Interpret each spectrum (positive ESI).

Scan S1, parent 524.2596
intense, above 33% of base peak: 86.0965 [C5H12N+] / 265.1542 [C14H21N2O3+] / 295.1647 [C15H23N2O4+] / 187.1440 [C9H19N2O2+] / 279.1699 [C15H23N2O3+]. moderate, 8-33%: 293.1493 [C15H21N2O4+] / 221.1285 [C12H17N2O2+] / 279.1337 [C14H19N2O4+] / 313.1744 [C15H25N2O5+] / 458.2279 [C24H32N3O6+ (CH6O3 lost)] / 166.0861 [C9H12NO2+] / 331.1857 [C15H27N2O6+] / 251.1386 [C13H19N2O3+] / 169.1334 [C9H17N2O+] / 323.1595 [C16H23N2O5+] / 136.0392 [C7H6NO2+] / 211.1439 [C11H19N2O2+] / 200.0914 [C9H14NO4+] / 120.0807 [C8H10N+] / 138.0549 [C7H8NO2+] / 215.1389 [C10H19N2O3+] / 249.1229 [C13H17N2O3+] / 253.1544 [C13H21N2O3+] / 261.1226 [C14H17N2O3+] / 166.0498 [C8H8NO3+] / 269.1491 [C13H21N2O4+] / 218.1021 [C9H16NO5+] / 152.0703 [C8H10NO2+] / 184.0603 [C8H10NO4+] / 182.0808 [C9H12NO3+] / 140.0704 [C7H10NO2+] / 231.1126 [C13H15N2O2+] / 156.0652 [C7H10NO3+]. faint, below 8%: 299.0794 / 110.0598 [C6H8NO+] / 297.1440 [C14H21N2O5+].
Result: Tentative composition C25H38N3O9+. Another ion of the same compound would help confirm this. Estimated probability 0.83. Elutes at 164 s.

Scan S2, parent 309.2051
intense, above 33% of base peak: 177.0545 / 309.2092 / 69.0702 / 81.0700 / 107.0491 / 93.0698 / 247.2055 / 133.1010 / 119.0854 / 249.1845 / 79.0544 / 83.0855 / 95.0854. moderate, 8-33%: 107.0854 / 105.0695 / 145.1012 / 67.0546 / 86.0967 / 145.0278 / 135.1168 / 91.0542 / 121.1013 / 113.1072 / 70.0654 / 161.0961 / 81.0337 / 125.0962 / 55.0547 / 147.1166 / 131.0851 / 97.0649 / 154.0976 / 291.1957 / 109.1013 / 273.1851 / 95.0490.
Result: Neutral losses: H2O to 291.1957, 2 H2O to 273.1851, C2H4O2 to 249.1845. Fragments with one fitting formula: 154.0976 C7H12N3O+, 147.1166 C11H15+, 145.1012 C11H13+, 135.1168 C10H15+, 133.1010 C10H13+, 131.0851 C10H11+, 125.0962 C8H13O+, 121.1013 C9H13+, 119.0854 C9H11+, 113.1072 C6H13N2+, 109.1013 C8H13+, 107.0854 C8H11+, 107.0491 C7H7O+, 105.0695 C8H9+, 97.0649 C6H9O+, 95.0854 C7H11+, 95.0490 C6H7O+, 93.0698 C7H9+, 91.0542 C7H7+, 86.0967 C5H12N+, 83.0855 C6H11+, 81.0700 C6H9+, 81.0337 C5H5O+, 79.0544 C6H7+, 70.0654 C4H8N+, 69.0702 C5H9+, 67.0546 C5H7+, 55.0547 C4H7+. Commonly read as 91.0542 (benzyl or tropylium), 86.0967 (leucine or isoleucine immonium), 70.0654 (proline immonium), though other structures fit. Elutes at 166 s.

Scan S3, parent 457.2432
intense, above 33% of base peak: 70.0654 [C4H8N+] / 263.1388 [C14H19N2O3+] / 126.0549 [C6H8NO2+] / 98.0600 [C5H8NO+] / 360.1915 [C19H26N3O4+ (C5H7NO lost)] / 86.0965 [C5H12N+]. moderate, 8-33%: 265.1543 [C14H21N2O3+] / 457.2449 [C24H33N4O5+ (precursor)] / 221.1282 [C12H17N2O2+] / 195.1129 [C10H15N2O2+] / 136.0394 [C7H6NO2+] / 279.1700 [C15H23N2O3+] / 167.1179 [C9H15N2O+]. faint, below 8%: 110.0598 [C6H8NO+] / 120.0810 [C8H10N+] / 169.1329 [C9H17N2O+] / 166.0859 [C9H12NO2+] / 152.0706 [C8H10NO2+] / 249.1236 [C13H17N2O3+] / 293.1488 [C15H21N2O4+] / 164.1069 [C10H14NO+] / 259.0965 / 84.0444 / 72.0810 / 264.1414 / 361.1939 / 84.0807 / 58.0656 / 229.1551 / 71.0687 / 213.1234 / 116.0705.
Result: Likely formula C24H32N4O5 ([M+H]+, ion C24H33N4O5+). Class: Polypeptides. This scan alone may not settle the call. Estimated probability 0.87. Elutes at 165 s.
Ranked candidates for C24H32N4O5 [M+H]+: O=C(O)C(Cc1ccccc1)NC(=O)C1CCCN1C(=O)C1CCCN1C(=O)C1CCCN1 (in silico) 0.18 | other 0.82

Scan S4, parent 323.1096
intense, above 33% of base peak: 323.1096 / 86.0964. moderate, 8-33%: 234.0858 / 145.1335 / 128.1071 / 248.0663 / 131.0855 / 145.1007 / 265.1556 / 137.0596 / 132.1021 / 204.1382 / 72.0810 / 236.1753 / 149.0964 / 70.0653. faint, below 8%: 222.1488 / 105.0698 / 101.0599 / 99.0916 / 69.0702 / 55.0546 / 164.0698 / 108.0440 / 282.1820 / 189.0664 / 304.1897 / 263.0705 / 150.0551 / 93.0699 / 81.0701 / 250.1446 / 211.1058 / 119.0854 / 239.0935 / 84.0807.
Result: Fragments with one fitting formula: 149.0964 C10H13O+, 145.1335 C7H17N2O+, 145.1007 C11H13+, 132.1021 C6H14NO2+, 131.0855 C10H11+, 119.0854 C9H11+, 105.0698 C8H9+, 101.0599 C5H9O2+, 99.0916 C5H11N2+, 93.0699 C7H9+, 86.0964 C5H12N+, 84.0807 C5H10N+, 81.0701 C6H9+, 72.0810 C4H10N+, 70.0653 C4H8N+, 69.0702 C5H9+, 55.0546 C4H7+. Commonly read as 86.0964 (leucine or isoleucine immonium), 70.0653 (proline immonium), though other structures fit. Elutes at 168 s.

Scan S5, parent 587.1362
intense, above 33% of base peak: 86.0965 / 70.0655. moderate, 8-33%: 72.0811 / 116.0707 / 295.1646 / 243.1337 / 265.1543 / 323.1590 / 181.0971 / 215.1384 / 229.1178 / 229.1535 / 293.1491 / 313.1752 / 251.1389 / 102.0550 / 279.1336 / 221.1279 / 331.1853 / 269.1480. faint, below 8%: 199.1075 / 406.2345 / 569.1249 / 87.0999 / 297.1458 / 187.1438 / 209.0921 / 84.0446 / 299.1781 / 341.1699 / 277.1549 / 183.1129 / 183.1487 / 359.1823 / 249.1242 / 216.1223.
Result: Fragments with one fitting formula: 116.0707 C5H10NO2+, 102.0550 C4H8NO2+, 86.0965 C5H12N+, 84.0446 C4H6NO+, 72.0811 C4H10N+, 70.0655 C4H8N+. Commonly read as 86.0965 (leucine or isoleucine immonium), 70.0655 (proline immonium), though other structures fit. Tentative formulas, best first: C24H31N2O11S2+ (score 0.08, explains 96%). Elutes at 166 s.

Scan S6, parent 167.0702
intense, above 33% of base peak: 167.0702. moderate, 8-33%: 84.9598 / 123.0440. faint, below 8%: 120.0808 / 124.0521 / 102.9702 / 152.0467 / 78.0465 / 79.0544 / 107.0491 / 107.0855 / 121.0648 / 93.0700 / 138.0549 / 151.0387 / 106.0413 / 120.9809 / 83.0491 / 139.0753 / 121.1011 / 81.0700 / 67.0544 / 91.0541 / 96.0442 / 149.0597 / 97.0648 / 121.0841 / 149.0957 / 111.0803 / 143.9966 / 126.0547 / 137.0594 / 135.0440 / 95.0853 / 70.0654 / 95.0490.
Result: Neutral losses: CH2O2 to 121.0648, C2H4O2 to 107.0491, C2H2O3 to 93.0700. Fragments with one fitting formula: 138.0549 C7H8NO2+, 123.0440 C7H7O2+, 121.0648 C8H9O+, 111.0803 C7H11O+, 107.0855 C8H11+, 107.0491 C7H7O+, 97.0648 C6H9O+, 96.0442 C5H6NO+, 93.0700 C7H9+, 91.0541 C7H7+, 83.0491 C5H7O+, 81.0700 C6H9+, 79.0544 C6H7+, 67.0544 C5H7+. Elutes at 168 s.

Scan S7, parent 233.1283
intense, above 33% of base peak: 156.0808 [C11H10N+ (C2H7NO2 lost)] / 130.0650 [C9H8N+] / 174.0912 [C11H12NO+ (C2H5NO lost)]. moderate, 8-33%: 215.1182 [C13H15N2O+ (H2O lost)]. faint, below 8%: 129.0698 [C10H9+] / 157.0842 / 233.1302 [C13H17N2O2+ (precursor)] / 132.0806 [C9H10N+] / 131.0684 / 60.0448 / 118.0651 / 172.0757 / 173.1077 / 131.0493 / 175.0945 / 191.1181.
Result: [M+H]+ of C13H16N2O2; best candidate, uncertain: N-acetyl-l-tryptophanol, CC(=O)NC(CO)Cc1c[nH]c2ccccc12. Class: Indoles and derivatives. Estimated probability 0.62. Elutes at 167 s.
Ranked candidates for C13H16N2O2 [M+H]+: N-acetyl-l-tryptophanol, CC(=O)NC(CO)Cc1c[nH]c2ccccc12 0.62 | other 0.38

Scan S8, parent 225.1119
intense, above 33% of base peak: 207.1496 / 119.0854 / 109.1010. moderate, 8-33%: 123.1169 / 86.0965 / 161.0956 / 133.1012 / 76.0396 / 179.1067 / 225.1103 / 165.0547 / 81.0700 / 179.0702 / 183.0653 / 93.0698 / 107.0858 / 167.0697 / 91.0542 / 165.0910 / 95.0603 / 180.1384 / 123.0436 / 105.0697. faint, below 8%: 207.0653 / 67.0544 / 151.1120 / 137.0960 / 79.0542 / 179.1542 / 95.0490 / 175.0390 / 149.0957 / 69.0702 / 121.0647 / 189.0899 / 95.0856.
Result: Neutral losses: C3H6 to 183.0653, CH2O2 to 179.1067, C2H6O to 179.0702, CH2O2 + H2O to 161.0956. Fragments with one fitting formula: 151.1120 C10H15O+, 137.0960 C9H13O+, 133.1012 C10H13+, 123.1169 C9H15+, 119.0854 C9H11+, 109.1010 C8H13+, 107.0858 C8H11+, 105.0697 C8H9+, 95.0603 C5H7N2+, 93.0698 C7H9+, 91.0542 C7H7+, 86.0965 C5H12N+, 81.0700 C6H9+, 79.0542 C6H7+, 76.0396 C2H6NO2+, 67.0544 C5H7+. Commonly read as 86.0965 (leucine or isoleucine immonium), though other structures fit. Elutes at 164 s.

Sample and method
Source: Homo sapiens
MS platform: Q Exactive
Preparation in this study: Fecal samples resuspended in 5 or 50 percent ACN or MeOH; Q Exactive LC-MS/MS.
Extract: 5% acetonitrile
Material: feces
Study: Fecal characterization test dataset
Tags: feces
